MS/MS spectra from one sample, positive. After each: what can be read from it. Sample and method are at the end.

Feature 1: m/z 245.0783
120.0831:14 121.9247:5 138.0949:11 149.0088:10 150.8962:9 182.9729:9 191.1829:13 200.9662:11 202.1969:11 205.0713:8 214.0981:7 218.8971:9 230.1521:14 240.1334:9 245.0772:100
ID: Ion formula probably C12H14NaO4+. A better scan would help confirm this. Retention time: 238 s.

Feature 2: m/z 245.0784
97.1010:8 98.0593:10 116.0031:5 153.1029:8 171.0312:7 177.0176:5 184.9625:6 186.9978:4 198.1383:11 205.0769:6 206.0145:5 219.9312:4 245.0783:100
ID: Ion formula probably C12H14NaO4+. A better scan would help confirm this. Retention time: 239 s.

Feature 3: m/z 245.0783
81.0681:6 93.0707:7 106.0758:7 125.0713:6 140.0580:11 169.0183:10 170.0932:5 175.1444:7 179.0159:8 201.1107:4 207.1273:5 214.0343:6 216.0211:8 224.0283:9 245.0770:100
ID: Ion formula probably C12H14NaO4+. A better scan would help confirm this. Retention time: 241 s.

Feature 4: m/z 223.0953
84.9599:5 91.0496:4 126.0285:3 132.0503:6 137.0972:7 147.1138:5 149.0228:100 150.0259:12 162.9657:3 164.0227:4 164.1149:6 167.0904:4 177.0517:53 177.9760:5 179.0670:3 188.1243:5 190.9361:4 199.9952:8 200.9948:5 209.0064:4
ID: Tentatively Diethyl phthalate, CCOC(=O)c1ccccc1C(=O)OCC (C12H14O4, [M+H]+). A better scan would help confirm this. Retention time: 244 s.
Chance of each structure for C12H14O4 [M+H]+: Diethyl phthalate, CCOC(=O)c1ccccc1C(=O)OCC: 0.54; other: 0.46
Peaks: 149.0228: C8H5O3+ loss of C4H10O

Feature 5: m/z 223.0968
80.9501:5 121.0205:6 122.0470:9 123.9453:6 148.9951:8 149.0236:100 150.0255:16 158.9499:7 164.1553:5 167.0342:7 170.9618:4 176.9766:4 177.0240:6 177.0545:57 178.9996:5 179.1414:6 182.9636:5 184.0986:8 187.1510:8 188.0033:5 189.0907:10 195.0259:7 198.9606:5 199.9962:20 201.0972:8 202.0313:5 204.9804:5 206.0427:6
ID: Tentatively Diethyl phthalate, CCOC(=O)c1ccccc1C(=O)OCC (C12H14O4, [M+H]+). Retention time: 245 s.
Chance of each structure for C12H14O4 [M+H]+: Diethyl phthalate, CCOC(=O)c1ccccc1C(=O)OCC: 0.58; other: 0.42
Peaks: 177.0545: C10H9O3+ loss of C2H6O; 167.0342: C8H7O4+ loss of C4H8; 149.0236: C8H5O3+ loss of C4H10O

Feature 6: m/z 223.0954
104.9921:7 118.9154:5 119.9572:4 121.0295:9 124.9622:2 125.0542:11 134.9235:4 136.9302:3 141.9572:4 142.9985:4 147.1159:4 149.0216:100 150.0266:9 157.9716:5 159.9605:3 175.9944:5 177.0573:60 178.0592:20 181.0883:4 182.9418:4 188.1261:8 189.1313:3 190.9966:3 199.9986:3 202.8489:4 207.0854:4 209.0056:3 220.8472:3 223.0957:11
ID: Likely Diethyl phthalate, CCOC(=O)c1ccccc1C(=O)OCC (C12H14O4, [M+H]+). A better scan would help confirm this. Retention time: 245 s.
Chance of each structure for C12H14O4 [M+H]+: Diethyl phthalate, CCOC(=O)c1ccccc1C(=O)OCC: 0.77; other: 0.23
Peaks: 223.0957: C12H15O4+ precursor; 149.0216: C8H5O3+ loss of C4H10O

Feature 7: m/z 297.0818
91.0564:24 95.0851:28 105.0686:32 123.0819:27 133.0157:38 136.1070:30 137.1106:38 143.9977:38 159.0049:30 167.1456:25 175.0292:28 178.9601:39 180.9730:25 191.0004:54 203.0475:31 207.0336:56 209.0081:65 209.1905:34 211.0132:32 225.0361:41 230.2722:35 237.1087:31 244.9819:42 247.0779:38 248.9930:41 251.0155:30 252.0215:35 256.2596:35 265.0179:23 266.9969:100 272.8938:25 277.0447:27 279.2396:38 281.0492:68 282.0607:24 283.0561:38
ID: Ion formula probably C12H13F3N2NaO2+. A better scan would help confirm this. Some main peaks are unassigned, so the spectrum may be mixed. Retention time: 251 s.

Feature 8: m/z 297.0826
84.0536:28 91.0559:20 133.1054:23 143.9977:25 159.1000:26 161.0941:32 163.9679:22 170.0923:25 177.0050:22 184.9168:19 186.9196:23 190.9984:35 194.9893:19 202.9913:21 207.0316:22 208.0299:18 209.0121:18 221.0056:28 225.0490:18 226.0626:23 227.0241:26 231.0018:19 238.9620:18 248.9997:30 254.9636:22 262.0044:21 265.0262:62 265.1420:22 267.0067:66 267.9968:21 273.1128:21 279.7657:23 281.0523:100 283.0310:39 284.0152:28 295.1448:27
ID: Ion formula probably C12H13F3N2NaO2+. A better scan would help confirm this. Some main peaks are unassigned, so the spectrum may be mixed. Retention time: 253 s.

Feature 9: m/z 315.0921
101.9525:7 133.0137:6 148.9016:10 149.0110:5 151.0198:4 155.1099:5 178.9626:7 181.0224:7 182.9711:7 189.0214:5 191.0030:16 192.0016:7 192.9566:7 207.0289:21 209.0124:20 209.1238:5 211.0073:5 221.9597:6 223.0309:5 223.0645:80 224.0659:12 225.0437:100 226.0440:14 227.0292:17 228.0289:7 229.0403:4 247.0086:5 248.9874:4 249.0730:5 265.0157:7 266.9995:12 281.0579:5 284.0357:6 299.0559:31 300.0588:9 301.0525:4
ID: Likely siloxane background ion. A better scan would help confirm this. Retention time: 253 s.

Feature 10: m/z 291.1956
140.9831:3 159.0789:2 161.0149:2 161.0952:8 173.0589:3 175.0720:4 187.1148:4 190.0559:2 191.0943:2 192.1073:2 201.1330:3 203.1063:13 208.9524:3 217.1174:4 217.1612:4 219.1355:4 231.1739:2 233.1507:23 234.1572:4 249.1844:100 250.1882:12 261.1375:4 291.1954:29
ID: C18H27O3+; most likely C18H26O3 as [M+H]+. No structure assigned. A better scan would help confirm this. Retention time: 261 s.
Peaks: 291.1954: C18H27O3+ precursor; 249.1844: C16H25O2+ loss of C2H2O; 203.1063: C13H15O2+ loss of C5H12O; 161.0952: C11H13O+

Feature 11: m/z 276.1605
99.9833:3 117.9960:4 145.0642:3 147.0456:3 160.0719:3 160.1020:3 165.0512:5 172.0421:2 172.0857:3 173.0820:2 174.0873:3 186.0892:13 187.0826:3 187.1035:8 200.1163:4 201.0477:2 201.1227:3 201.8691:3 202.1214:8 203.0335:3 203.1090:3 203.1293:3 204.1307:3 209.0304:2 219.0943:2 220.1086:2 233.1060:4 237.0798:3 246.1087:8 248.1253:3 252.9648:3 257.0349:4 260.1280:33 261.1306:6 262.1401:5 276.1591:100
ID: Ion formula probably C16H22NO3+. Retention time: 261 s.

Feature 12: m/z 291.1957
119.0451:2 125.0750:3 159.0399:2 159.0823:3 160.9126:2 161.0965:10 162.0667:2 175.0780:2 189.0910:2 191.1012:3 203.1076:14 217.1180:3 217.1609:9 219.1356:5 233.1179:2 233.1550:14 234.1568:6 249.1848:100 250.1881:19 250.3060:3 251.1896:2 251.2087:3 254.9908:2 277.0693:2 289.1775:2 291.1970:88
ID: C18H27O3+; most likely C18H26O3 as [M+H]+. No structure assigned. A better scan would help confirm this. Retention time: 263 s.
Peaks: 291.1970: C18H27O3+ precursor; 249.1848: C16H25O2+ loss of C2H2O; 203.1076: C13H15O2+ loss of C5H12O; 161.0965: C11H13O+

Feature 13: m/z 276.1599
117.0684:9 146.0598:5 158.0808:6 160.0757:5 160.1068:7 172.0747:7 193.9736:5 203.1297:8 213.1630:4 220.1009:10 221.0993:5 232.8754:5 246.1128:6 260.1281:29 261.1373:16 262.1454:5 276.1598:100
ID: C16H22NO3+; most likely C16H21NO3 as [M+H]+. No structure assigned. Retention time: 263 s.
Peaks: 276.1598: C16H22NO3+ precursor; 260.1281: C15H18NO3+ loss of CH4; 246.1128: C14H16NO3+ loss of C2H6; 203.1297: C13H17NO+•; 172.0747: C11H10NO+; 160.0757: C10H10NO+; 158.0808: C7H12NO3+; 146.0598: C9H8NO+; 117.0684: C9H9+

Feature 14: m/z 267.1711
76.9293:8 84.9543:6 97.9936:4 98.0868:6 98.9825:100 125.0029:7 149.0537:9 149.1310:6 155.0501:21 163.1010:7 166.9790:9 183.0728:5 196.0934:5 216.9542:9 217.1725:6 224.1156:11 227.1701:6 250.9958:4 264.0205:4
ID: C12H28O4P+; most likely C12H27O4P as [M+H]+. No structure assigned. Some main peaks are unassigned, so the spectrum may be mixed. Retention time: 274 s.

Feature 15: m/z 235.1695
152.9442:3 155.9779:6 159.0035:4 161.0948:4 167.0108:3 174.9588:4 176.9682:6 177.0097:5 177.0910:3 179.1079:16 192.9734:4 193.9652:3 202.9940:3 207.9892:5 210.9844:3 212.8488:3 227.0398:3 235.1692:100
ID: Ion formula probably C15H23O2+. Retention time: 277 s.

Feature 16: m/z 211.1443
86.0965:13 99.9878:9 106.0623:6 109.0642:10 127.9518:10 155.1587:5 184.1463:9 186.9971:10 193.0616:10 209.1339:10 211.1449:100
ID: C11H19N2O2+; most likely C11H18N2O2 as [M+H]+. No structure assigned. Retention time: 297 s.

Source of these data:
Mass spectrometer: maXis
Method: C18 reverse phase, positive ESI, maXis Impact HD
Run type: blank
Project: HMP cultures full set
